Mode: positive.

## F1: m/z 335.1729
**++++ above 60% of base peak** 120.0809 [C8H10N+]
**+++ 25-60%** 177.1027 [C10H13N2O+]
**++ 5-25%** 70.0672 / 72.0806 [C4H10N+] / 86.0975 [C5H12N+] / 103.0543 [C8H7+] / 110.0723 [C5H8N3+] / 121.0838 / 130.0651 [C9H8N+] / 130.0864 [C6H12NO2+] / 136.0758 [C8H10NO+] / 143.1196 / 147.0439 [C9H7O2+] / 159.0878 [C5H11N4O2+] / 166.0865 [C9H12NO2+] / 177.0546 [C10H9O3+] / 179.0847 / 228.0502
Call: Ion C16H23N4O4+, likely [M+H]+ of C16H22N4O4; structure open. A better scan would help confirm this. Observed at 3.3 min.
Structure candidates for C16H22N4O4 [M+H]+, most likely first: COc1cc(C=CC(=O)NC2CCCN2C(=N)N)cc(OC)c1O (in silico): 0.11 | not listed: 0.89

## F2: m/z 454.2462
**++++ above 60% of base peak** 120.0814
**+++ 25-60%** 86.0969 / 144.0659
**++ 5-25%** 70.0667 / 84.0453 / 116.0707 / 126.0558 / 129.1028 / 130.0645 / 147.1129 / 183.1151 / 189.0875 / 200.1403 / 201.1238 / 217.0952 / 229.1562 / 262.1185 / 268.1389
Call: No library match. No confident formula. Small ions: 147.1129 C6H15N2O2+, 144.0659 C6H10NO3+, 129.1028 C6H13N2O+, 126.0558 C6H8NO2+, 120.0814 C8H10N+, 116.0707 C5H10NO2+, 86.0969 C5H12N+, 84.0453 C4H6NO+. Commonly read as 120.0814 (phenylalanine immonium), 86.0969 (leucine or isoleucine immonium), though other structures fit. Observed at 3.5 min.

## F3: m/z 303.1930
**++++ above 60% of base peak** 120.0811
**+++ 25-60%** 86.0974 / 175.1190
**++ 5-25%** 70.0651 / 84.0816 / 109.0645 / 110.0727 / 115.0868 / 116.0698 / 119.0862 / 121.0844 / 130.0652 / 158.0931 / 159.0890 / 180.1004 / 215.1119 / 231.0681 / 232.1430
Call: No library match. No confident formula. Small ions: 119.0862 C9H11+, 115.0868 C5H11N2O+, 86.0974 C5H12N+, 84.0816 C5H10N+, 70.0651 C4H8N+. Commonly read as 86.0974 (leucine or isoleucine immonium), though other structures fit. Observed at 3.4 min.

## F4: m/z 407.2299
**++++ above 60% of base peak** 120.0811 [C8H10N+]
**+++ 25-60%** 196.1451 [C10H18N3O+] / 197.1288 [C10H17N2O2+]
**++ 5-25%** 84.0449 [C4H6NO+] / 86.0973 [C5H12N+] / 110.0722 [C5H8N3+] / 121.0848 / 129.0676 / 136.0754 [C8H10NO+] / 152.1074 [C9H14NO+] / 166.0872 [C9H12NO2+] / 169.1332 [C9H17N2O+] / 186.0925 [C12H12NO+] / 204.1029 [C12H14NO2+] / 214.1559 [C10H20N3O2+] / 231.1139 [C13H15N2O2+] / 249.1241 [C13H17N2O3+] / 293.0839
Call: [M+H]+ of C20H30N4O5; a weak lead is Gln-Leu-Phe, CC(C)CC(NC(=O)C(N)CCC(N)=O)C(=O)NC(Cc1ccccc1)C(=O)O or something close to it. Class: Polypeptides. Observed at 3.4 min.

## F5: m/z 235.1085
**++++ above 60% of base peak** 147.0925 [C9H11N2+] / 191.0824 [C10H11N2O2+]
**+++ 25-60%** 118.0656 [C8H8N+] / 145.0769 [C9H9N2+] / 161.1085 [C10H13N2+] / 173.0716 [C10H9N2O+] / 217.0981 [C12H13N2O2+]
**++ 5-25%** 91.0538 [C7H7+] / 120.0818 [C8H10N+] / 131.0745 / 146.0874 / 174.0784 / 189.1027 [C11H13N2O+] / 192.0868 / 235.1079 [C12H15N2O3+ (precursor)]
**+ below 5%** 93.0693 [C7H9+] / 116.0504 [C8H6N+] / 202.0748
Call: [M+H]+ of C12H14N2O3; best candidate, uncertain: 4-(2-hydroxyethyl)-6,7-dimethyl-1H-quinoxaline-2,3-dione, Cc1cc2[nH]c(=O)c(=O)n(CCO)c2cc1C. Observed at 3.4 min.
Structure candidates for C12H14N2O3 [M+H]+, most likely first: 4-(2-hydroxyethyl)-6,7-dimethyl-1H-quinoxaline-2,3-dione, Cc1cc2[nH]c(=O)c(=O)n(CCO)c2cc1C: 0.58 | not listed: 0.42

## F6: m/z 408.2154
**++++ above 60% of base peak** 120.0812 [C8H10N+]
**+++ 25-60%** 86.0976 [C5H12N+] / 166.0865 [C9H12NO2+] / 215.1399 [C10H19N2O3+] / 231.1141 [C13H15N2O2+]
**++ 5-25%** 84.0446 [C4H6NO+] / 84.0812 [C5H10N+] / 102.0561 [C4H8NO2+] / 110.0713 [C5H8N3+] / 121.0839 / 136.0751 [C8H10NO+] / 159.0939 / 186.0926 [C12H12NO+] / 197.1301 / 216.1417 / 243.1385 [C16H19O2+] / 249.1239 [C13H17N2O3+] / 277.1182 [C14H17N2O4+]
Call: [M+H]+ of C20H29N3O6; a weak lead is Glu-Leu-Phe, CC(C)CC(NC(=O)C(N)CCC(=O)O)C(=O)NC(Cc1ccccc1)C(=O)O or something close to it. Class: Polypeptides. Observed at 3.4 min.
Structure candidates for C20H29N3O6 [M+H]+, most likely first: Glu-Leu-Phe, CC(C)CC(NC(=O)C(N)CCC(=O)O)C(=O)NC(Cc1ccccc1)C(=O)O: 0.58 | Glu-Ile-Phe, CCC(C)C(NC(=O)C(N)CCC(=O)O)C(=O)NC(Cc1ccccc1)C(=O)O: 0.09 | not listed: 0.33

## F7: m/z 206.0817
**++++ above 60% of base peak** 146.0606 [C9H8NO+]
**+++ 25-60%** 128.0500 [C9H6N+]
**++ 5-25%** 132.0446 [C8H6NO+] / 147.0635
**+ below 5%** 91.0537 / 104.0514 / 118.0651 / 129.0513 / 133.0469
Call: [M+H]+ of C11H11NO3; best candidate, uncertain: Methyl oxindole-3-acetate, COC(=O)CC1C(=O)Nc2ccccc21. Class: Indoles and derivatives. Observed at 3.6 min.
Structure candidates for C11H11NO3 [M+H]+, most likely first: Methyl oxindole-3-acetate, COC(=O)CC1C(=O)Nc2ccccc21: 0.70 | 2-(4-oxo-2,3-dihydro-1H-quinolin-2-yl)acetic acid, O=C(O)CC1CC(=O)c2ccccc2N1: 0.04 | not listed: 0.26

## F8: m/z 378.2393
**++++ above 60% of base peak** 120.0809 [C8H10N+]
**+++ 25-60%** 86.0971 [C5H12N+] / 217.1366
**++ 5-25%** 70.0648 [C4H8N+] / 104.0533 / 121.0840 / 136.0753 [C8H10NO+] / 166.0863 [C9H12NO2+] / 169.1344 [C9H17N2O+] / 172.1157 / 176.1075 [C11H14NO+] / 187.1453 [C9H19N2O2+] / 219.1474 / 221.1281 [C12H17N2O2+] / 229.1553 [C11H21N2O3+] / 233.1626 / 263.1387 [C14H19N2O3+]
**+ below 5%** 110.0721 [C5H8N3+]
Call: [M+H]+ of C20H31N3O4; a weak lead is Val-Ile-Phe, CCC(C)C(NC(=O)C(N)C(C)C)C(=O)NC(Cc1ccccc1)C(=O)O or something close to it. Class: Polypeptides. A better scan would help confirm this. Observed at 3.6 min.
Structure candidates for C20H31N3O4 [M+H]+, most likely first: Val-Leu-Phe, CC(C)CC(NC(=O)C(N)C(C)C)C(=O)NC(Cc1ccccc1)C(=O)O: 0.17 | Val-Ile-Phe, CCC(C)C(NC(=O)C(N)C(C)C)C(=O)NC(Cc1ccccc1)C(=O)O: 0.07 | not listed: 0.76

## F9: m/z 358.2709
**++++ above 60% of base peak** 86.0971 [C5H12N+]
**+++ 25-60%** 199.1807 [C11H23N2O+]
**++ 5-25%** 87.1019 / 245.1867 [C12H25N2O3+]
**+ below 5%** 69.0696 / 84.0807 / 119.0869 / 120.0802 [C8H10N+] / 121.0647 / 123.0813 / 129.0705 / 132.1012 / 133.1023 / 147.1149 / 200.1847 / 227.1759 [C12H23N2O2+] / 246.1901 / 295.0708
Call: Ion C18H36N3O4+, likely [M+H]+ of C18H35N3O4; structure open. Observed at 3.6 min.
Structure candidates for C18H35N3O4 [M+H]+, most likely first: Leu-leu-leu, CC(C)CC(N)C(=O)NC(CC(C)C)C(=O)NC(CC(C)C)C(=O)O: 0.15 | Ile-Ile-Ile, CCC(C)C(N)C(=O)NC(C(=O)NC(C(=O)O)C(C)CC)C(C)CC: 0.04 | not listed: 0.81

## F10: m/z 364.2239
**++++ above 60% of base peak** 158.1007 / 203.1228
**+++ 25-60%** 72.0818 [C4H10N+] / 86.0973 [C5H12N+] / 104.0534 / 120.0812 [C8H10N+] / 171.1497 [C9H19N2O+] / 207.1145 [C11H15N2O2+]
**++ 5-25%** 84.0802 [C5H10N+] / 110.0711 [C5H8N3+] / 129.1010 / 130.0868 [C6H12NO2+] / 155.1188 [C8H15N2O+] / 159.0916 [C10H11N2+] / 166.0885 / 173.1271 / 201.1238 [C9H17N2O3+] / 204.1242
Call: Ion C19H30N3O4+, likely [M+H]+ of C19H29N3O4; structure open. Class: Polypeptides. Observed at 3.3 min.

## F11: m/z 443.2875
**++++ above 60% of base peak** 187.1447 [C9H19N2O2+]
**+++ 25-60%** 215.1399 [C10H19N2O3+]
**++ 5-25%** 86.0972 [C5H12N+] / 116.0711 [C5H10NO2+] / 120.0821 [C8H10N+] / 143.1180 [C7H15N2O+] / 147.0443 [C9H7O2+] / 188.1487 / 206.1181 [C12H16NO2+] / 229.1552 [C11H21N2O3+] / 233.1520
**+ below 5%** 70.0661 / 132.1018 / 142.1224 [C8H16NO+] / 169.1336 [C9H17N2O+] / 197.1284 [C10H17N2O2+] / 207.1242 / 216.1414
Call: Tentative composition C21H39N4O6+. Observed at 3.4 min.

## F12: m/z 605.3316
**++++ above 60% of base peak** 244.1299 [C10H18N3O4+]
**+++ 25-60%** 86.0967 [C5H12N+] / 120.0814 [C8H10N+] / 147.0776 [C5H11N2O3+] / 187.1450 [C9H19N2O2+] / 215.1391 [C10H19N2O3+] / 217.1372 / 229.1558 [C11H21N2O3+] / 236.1138 / 245.1336
**++ 5-25%** 116.0711 [C5H10NO2+] / 136.0757 [C8H10NO+] / 173.1285 [C8H17N2O2+] / 201.1242 [C9H17N2O3+] / 235.1135 [C17H15O+] / 313.1711 / 341.1692 [C11H25N4O8+] / 391.1967
Call: Ion C29H45N6O8+, likely [M+H]+ of C29H44N6O8; structure open. Class: Polypeptides. A better scan would help confirm this. Observed at 3.4 min.

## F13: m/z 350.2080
**++++ above 60% of base peak** 120.0811 [C8H10N+]
**++ 5-25%** 121.0851 / 130.0656 [C9H8N+] / 191.1184 [C11H15N2O+] / 294.2440
**+ below 5%** 86.0968 / 103.0546 / 107.0480 / 110.0717 / 112.1137 / 116.0702 / 131.0684 / 132.0815 / 132.1004 / 159.0924 / 188.0713 / 279.1729 / 348.2111
Call: [M+H]+ of C18H27N3O4; a weak lead is Ala-Phe-Leu, CC(C)CC(NC(=O)C(Cc1ccccc1)NC(=O)C(C)N)C(=O)O or something close to it. Observed at 3.5 min.

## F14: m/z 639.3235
**++++ above 60% of base peak** 120.0810 [C8H10N+] / 155.0819 [C7H11N2O2+] / 236.1131 [C9H18NO6+] / 263.1394 [C14H19N2O3+] / 451.2014
**+++ 25-60%** 86.0963 [C5H12N+] / 116.0704 [C5H10NO2+] / 218.1033 [C9H16NO5+] / 233.1143 [C9H17N2O5+] / 264.1428 / 286.1253 [C8H20N3O8+] / 295.1649 [C15H23N2O4+] / 313.1764 [C15H25N2O5+] / 331.1865 [C15H27N2O6+] / 346.1976 [C15H28N3O6+] / 349.1974 / 377.1917 [C16H29N2O8+]
**++ 5-25%** 341.1727 [C16H25N2O6+]
Call: Tentative composition C30H47N4O11+. A better scan would help confirm this. Observed at 3.7 min.
Structure candidates for C30H46N4O11 [M+H]+, most likely first: CC(C)CC(NC(=O)C(NCC(=O)C(O)C(O)C(O)CO)C(C)O)C(=O)NC(Cc1ccccc1)C(=O)N1CCCC1C(=O)O (in silico): 0.06 | CCC(C)C(NC(=O)C(NCC(=O)C(O)C(O)C(O)CO)C(C)O)C(=O)NC(Cc1ccccc1)C(=O)N1CCCC1C(=O)O (in silico): 0.05 | not listed: 0.89

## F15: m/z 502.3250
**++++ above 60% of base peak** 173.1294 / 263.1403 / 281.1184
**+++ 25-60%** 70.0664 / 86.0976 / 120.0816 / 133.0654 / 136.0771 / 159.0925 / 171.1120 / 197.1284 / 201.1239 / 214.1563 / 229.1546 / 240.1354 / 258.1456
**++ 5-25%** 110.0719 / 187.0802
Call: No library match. No confident formula. Small ions: 159.0925 C10H11N2+, 120.0816 C8H10N+. Commonly read as 159.0925 (tryptophan immonium), 120.0816 (phenylalanine immonium), though other structures fit. Observed at 3.7 min.

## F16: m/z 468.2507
**++++ above 60% of base peak** 177.0552 [C10H9O3+]
**+++ 25-60%** 145.0287 [C9H5O2+] / 147.0450 [C9H7O2+] / 204.1027 [C12H14NO2+] / 234.1136 [C13H16NO3+] / 322.2135 [C17H28N3O3+]
**++ 5-25%** 72.0806 [C4H10N+] / 86.0961 [C5H12N+] / 110.0721 [C5H8N3+] / 120.0819 [C8H10N+] / 136.0751 / 178.0590 / 233.1291 [C13H17N2O2+] / 235.1165 / 275.1769 [C16H23N2O2+] / 292.2015 [C16H26N3O2+] / 305.1863 [C17H25N2O3+] / 468.2521 [C26H34N3O5+ (precursor)]
Call: [M+H]+ of C26H33N3O5; a weak lead is COc1cc(C=CC(=O)NCCCCNCCCNC(=O)C=Cc2ccc(O)cc2)ccc1O or something close to it. Observed at 3.6 min.
Structure candidates for C26H33N3O5 [M+H]+, most likely first: COc1cc(C=CC(=O)NCCCCNCCCNC(=O)C=Cc2ccc(O)cc2)ccc1O: 0.06 | COc1cc(C=CC(=O)NCCCNCCCCNC(=O)C=Cc2ccc(O)cc2)ccc1O: 0.05 | COc1cc(C=CC(=O)N(CCCCN)CCCNC(=O)C=Cc2ccc(O)cc2)ccc1O: 0.04 | COc1cc(C=CC(=O)N(CCCN)CCCCNC(=O)C=Cc2ccc(O)cc2)ccc1O: 0.04 | COc1cc(C=CC(=O)NCCCN(CCCCN)C(=O)C=Cc2ccc(O)cc2)ccc1O: 0.03 | not listed: 0.78

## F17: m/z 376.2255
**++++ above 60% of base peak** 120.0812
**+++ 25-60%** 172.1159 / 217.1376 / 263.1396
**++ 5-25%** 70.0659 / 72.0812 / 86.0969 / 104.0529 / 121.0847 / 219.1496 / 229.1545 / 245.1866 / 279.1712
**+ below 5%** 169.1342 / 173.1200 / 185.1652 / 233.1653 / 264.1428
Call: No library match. No confident formula. Small ions: 120.0812 C8H10N+, 86.0969 C5H12N+, 72.0812 C4H10N+, 70.0659 C4H8N+. Commonly read as 120.0812 (phenylalanine immonium), though other structures fit. Observed at 3.6 min.

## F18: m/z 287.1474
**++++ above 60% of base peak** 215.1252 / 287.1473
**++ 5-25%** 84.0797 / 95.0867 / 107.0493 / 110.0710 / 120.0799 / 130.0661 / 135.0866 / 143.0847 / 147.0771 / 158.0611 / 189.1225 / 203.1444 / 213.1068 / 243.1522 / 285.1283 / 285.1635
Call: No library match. No confident formula. Small ions: 130.0661 C9H8N+, 110.0710 C5H8N3+. Observed at 3.4 min.

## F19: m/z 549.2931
**++++ above 60% of base peak** 146.0816 [C6H12NO3+] / 259.1660 [C12H23N2O4+]
**+++ 25-60%** 116.0710 [C5H10NO2+] / 120.0812 [C8H10N+] / 239.1767 [C13H23N2O2+] / 263.1396 [C14H19N2O3+] / 287.1608 [C13H23N2O5+]
**++ 5-25%** 86.0970 [C5H12N+] / 100.0767 [C5H10NO+] / 147.0839 / 159.0921 [C10H11N2+] / 241.1557 [C12H21N2O3+] / 260.1690 / 264.1429 / 267.1710 [C14H23N2O3+] / 288.1642
**+ below 5%** 213.1593 [C11H21N2O2+] / 240.1793
Call: Tentative composition C27H41N4O8+. Observed at 3.7 min.

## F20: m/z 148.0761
**++++ above 60% of base peak** 106.0660 [C7H8N+]
**+++ 25-60%** 91.0543 [C7H7+ benzyl/tropylium] / 103.0549 [C8H7+] / 130.0662 [C9H8N+] / 148.0767 [C9H10NO+ (precursor)]
**++ 5-25%** 85.0876 / 94.0653 [C6H8N+] / 102.0464 / 104.0584 / 115.0538 / 118.0612 / 119.0730 / 120.0809 [C8H10N+] / 128.0472
Call: [M+H]+ of C9H9NO, probably O=C1CCc2ccccc2N1. Class: Quinolines and derivatives. Observed at 3.5 min.
Structure candidates for C9H9NO [M+H]+, most likely first: O=C1CCc2ccccc2N1: 0.81 | not listed: 0.19

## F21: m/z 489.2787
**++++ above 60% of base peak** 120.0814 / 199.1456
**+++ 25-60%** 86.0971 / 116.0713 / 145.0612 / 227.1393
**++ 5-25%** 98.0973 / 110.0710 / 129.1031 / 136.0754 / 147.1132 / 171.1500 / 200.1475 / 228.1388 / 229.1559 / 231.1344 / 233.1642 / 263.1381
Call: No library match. No confident formula. Small ions: 171.1500 C9H19N2O+, 147.1132 C6H15N2O2+, 145.0612 C5H9N2O3+, 129.1031 C6H13N2O+, 120.0814 C8H10N+, 116.0713 C5H10NO2+, 110.0710 C5H8N3+, 98.0973 C6H12N+, 86.0971 C5H12N+. Commonly read as 120.0814 (phenylalanine immonium), 86.0971 (leucine or isoleucine immonium), though other structures fit. Observed at 3.5 min.

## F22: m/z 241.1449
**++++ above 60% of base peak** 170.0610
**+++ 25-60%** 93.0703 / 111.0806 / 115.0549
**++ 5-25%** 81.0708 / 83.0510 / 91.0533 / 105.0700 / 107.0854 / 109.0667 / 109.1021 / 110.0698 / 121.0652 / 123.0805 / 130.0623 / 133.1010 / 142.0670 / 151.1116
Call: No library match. No confident formula. Precursor loses C5H8O4 to 109.1021. Small ions: 133.1010 C10H13+, 121.0652 C8H9O+, 109.1021 C8H13+, 107.0854 C8H11+, 105.0700 C8H9+, 93.0703 C7H9+, 81.0708 C6H9+. Observed at 3.6 min.

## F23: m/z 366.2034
**++++ above 60% of base peak** 120.0813 [C8H10N+] / 173.1291 [C8H17N2O2+]
**+++ 25-60%** 86.0975 [C5H12N+]
**++ 5-25%** 105.0693 [C8H9+] / 110.0720 [C5H8N3+] / 128.1089 / 147.1159 / 159.0909 / 166.0865 [C9H12NO2+] / 174.1323 / 175.1197 / 201.1234 [C9H17N2O3+] / 207.1158
**+ below 5%** 121.0817 / 129.1031 [C6H13N2O+] / 130.0652 [C9H8N+] / 136.0749 / 253.1543 [C13H21N2O3+]
Call: [M+H]+ of C18H27N3O5; a weak lead is Ser-Leu-Phe, CC(C)CC(NC(=O)C(N)CO)C(=O)NC(Cc1ccccc1)C(=O)O or something close to it. Class: Polypeptides. Observed at 3.4 min.
Structure candidates for C18H27N3O5 [M+H]+, most likely first: Ser-Leu-Phe, CC(C)CC(NC(=O)C(N)CO)C(=O)NC(Cc1ccccc1)C(=O)O: 0.25 | Ser-Ile-Phe, CCC(C)C(NC(=O)C(N)CO)C(=O)NC(Cc1ccccc1)C(=O)O: 0.07 | not listed: 0.68

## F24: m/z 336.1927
**++++ above 60% of base peak** 120.0814 [C8H10N+] / 143.1179 [C7H15N2O+]
**+++ 25-60%** 86.0975 [C5H12N+] / 159.0917 [C10H11N2+]
**++ 5-25%** 70.0658 [C4H8N+] / 110.0716 [C5H8N3+] / 121.0855 / 130.0661 [C9H8N+] / 132.0806 [C9H10N+] / 136.0619 / 144.1204 / 166.0858 [C9H12NO2+] / 170.0622 / 175.1193 / 176.1062 / 187.0869 [C11H11N2O+] / 222.1500 [C13H20NO2+] / 240.1596 [C13H22NO3+]
Call: [M+H]+ of C17H25N3O4; a weak lead is Gly-Leu-Phe, CC(C)CC(NC(=O)CN)C(=O)NC(Cc1ccccc1)C(=O)O or something close to it. Observed at 3.4 min.
Structure candidates for C17H25N3O4 [M+H]+, most likely first: Gly-Leu-Phe, CC(C)CC(NC(=O)CN)C(=O)NC(Cc1ccccc1)C(=O)O: 0.25 | Leu-Gly-Phe, CC(C)CC(N)C(=O)NCC(=O)NC(Cc1ccccc1)C(=O)O: 0.13 | Gly-Ile-Phe, CCC(C)C(NC(=O)CN)C(=O)NC(Cc1ccccc1)C(=O)O: 0.09 | not listed: 0.53

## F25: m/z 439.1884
**++++ above 60% of base peak** 120.0817 [C8H10N+]
**+++ 25-60%** 136.0765 [C8H10NO+] / 265.0909
**++ 5-25%** 86.0965 [C5H12N+] / 107.0468 / 110.0727 / 137.0619 / 159.0929 [C10H11N2+] / 166.0863 [C9H12NO2+] / 185.1640 / 188.0714 [C11H10NO2+] / 197.1341 [C15H17+] / 207.1145 [C11H15N2O2+] / 213.1586 / 226.0316 / 249.1643 [C19H21+] / 274.0780 / 291.0668 [C18H11O4+]
Call: Tentative composition C24H27N2O6+. A better scan would help confirm this. Observed at 3.7 min.

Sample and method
Organism or sample type: Mus musculus
Mass spectrometer: maXis
Preparation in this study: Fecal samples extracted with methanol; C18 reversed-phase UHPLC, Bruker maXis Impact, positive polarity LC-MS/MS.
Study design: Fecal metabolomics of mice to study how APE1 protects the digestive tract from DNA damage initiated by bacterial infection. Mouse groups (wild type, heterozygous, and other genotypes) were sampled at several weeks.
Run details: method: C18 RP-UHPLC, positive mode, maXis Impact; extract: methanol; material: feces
Project: SEED Mouse Fecal
Tags: mouse, fecal, SEED
